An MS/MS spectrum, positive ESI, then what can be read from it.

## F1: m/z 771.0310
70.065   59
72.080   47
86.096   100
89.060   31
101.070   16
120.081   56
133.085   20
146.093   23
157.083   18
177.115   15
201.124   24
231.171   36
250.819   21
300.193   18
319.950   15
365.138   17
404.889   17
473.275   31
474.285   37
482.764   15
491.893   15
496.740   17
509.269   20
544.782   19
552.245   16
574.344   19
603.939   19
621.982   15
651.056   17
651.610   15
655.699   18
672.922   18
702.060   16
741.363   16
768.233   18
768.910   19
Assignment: Small ions: 120.081 C8H10N+, 89.060 C4H9O2+, 86.096 C5H12N+, 72.080 C4H10N+, 70.065 C4H8N+. Retention time: 323 s.

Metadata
Sample origin: Pseudomonas psychrophila
Extract: acetonitrile
Strain: JB418
Medium: 10% cheese curd agar
Method: Bruker Impact II qTOF, 100% methanol
Data set: 20200311 Pseudomonas psychrophila sp JB418 MS2
